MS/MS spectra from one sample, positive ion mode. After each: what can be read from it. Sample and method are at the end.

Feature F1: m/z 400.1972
229.122 ... 18, 231.102 ... 18, 245.117 ... 17, 259.097 ... 23, 273.112 ... 32 <C16H17O4+ (loss of C3H13NO4)>, 277.107 ... 19, 287.091 ... 17 <C16H15O5+ (loss of C3H15NO3)>, 291.122 ... 23 <C16H19O5+ (loss of C3H11NO3)>, 301.107 ... 35 <C17H17O5+ (loss of C2H13NO3)>, 301.143 ... 23 <C18H21O4+ (loss of CH9NO4)>, 305.101 ... 22 <C16H17O6+ (loss of C3H13NO2)>, 319.117 ... 64 <C17H19O6+ (loss of C2H11NO2)>, 319.154 ... 22 <C18H23O5+ (loss of CH7NO3)>, 323.113 ... 18 <C16H19O7+ (loss of C3H11NO)>, 329.101 ... 20, 329.138 ... 22 <C19H21O5+ (loss of H9NO3)>, 337.128 ... 51 <C17H21O7+ (loss of C2H9NO)>, 347.112 ... 58, 347.150 ... 44 <C19H23O6+ (loss of 2 H2O + NH3)>, 365.123 ... 100, 365.161 ... 38 <C19H25O7+ (loss of H2O + NH3)>, 383.132 ... 56
Identity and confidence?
Ion C19H30NO8+, likely [M+NH4]+ of C19H26O8; structure open. RT 237 s.

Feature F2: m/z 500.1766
257.117 ... 34 <C16H17O3+>, 311.128 ... 39 <C19H19O4+ (loss of C3H11NO8)>, 313.107 ... 38, 327.122 ... 43 <C19H19O5+ (loss of C3H11NO7)>, 341.102 ... 37 <C19H17O6+ (loss of C3H13NO6)>, 355.118 ... 40 <C20H19O6+ (loss of C2H11NO6)>, 359.113 ... 41 <C19H19O7+ (loss of C3H11NO5)>, 373.128 ... 51 <C20H21O7+ (loss of C2H9NO5)>, 387.107 ... 35 <C20H19O8+ (loss of C2H11NO4)>, 391.141 ... 47, 401.117 ... 61, 401.161 ... 37, 405.111 ... 51, 419.129 ... 70, 429.115 ... 37, 429.157 ... 37, 437.143 ... 37 <C21H25O10+ (loss of CH5NO2)>, 447.118 ... 76, 447.172 ... 39 <C19H29NO11+•>, 465.132 ... 100, 465.180 ... 35, 483.152 ... 50 <C22H27O12+ (loss of NH3)>
What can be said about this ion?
Ion formula probably C22H30NO12+. A better scan would help confirm this. RT 241 s.

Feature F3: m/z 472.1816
257.118 ... 24 <C16H17O3+>, 271.097 ... 31, 285.112 ... 26, 299.128 ... 23 <C18H19O4+ (loss of C3H11NO7)>, 313.107 ... 36 <C18H17O5+ (loss of C3H13NO6)>, 327.123 ... 30 <C19H19O5+ (loss of C2H11NO6)>, 329.138 ... 22 <C19H21O5+ (loss of C2H9NO6)>, 331.118 ... 39 <C18H19O6+ (loss of C3H11NO5)>, 345.134 ... 41 <C19H21O6+ (loss of C2H9NO5)>, 355.118 ... 33 <C20H19O6+ (loss of CH11NO5)>, 359.113 ... 43 <C19H19O7+ (loss of C2H11NO4)>, 373.129 ... 56 <C20H21O7+ (loss of CH9NO4)>, 373.169 ... 23, 377.124 ... 43 <C19H21O8+ (loss of C2H9NO3)>, 391.100 ... 27, 391.141 ... 71, 401.118 ... 38, 409.156 ... 38 <C16H27NO11+•>, 419.133 ... 79 <C21H23O9+ (loss of 2 H2O + NH3)>, 437.149 ... 100, 455.164 ... 35, 472.176 ... 35 <precursor>
What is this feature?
Composition C21H30NO11+; not identified further. RT 240 s.

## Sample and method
Source given for the study: environmental samples
Instrument: Q Exactive
Preparation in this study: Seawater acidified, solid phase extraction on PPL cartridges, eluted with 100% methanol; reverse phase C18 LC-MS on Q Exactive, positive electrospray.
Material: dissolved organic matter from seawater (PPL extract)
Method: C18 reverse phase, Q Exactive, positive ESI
Extract: solid phase extraction (PPL), methanol
Study: Lab ETNP 2017 and 2018
MassIVE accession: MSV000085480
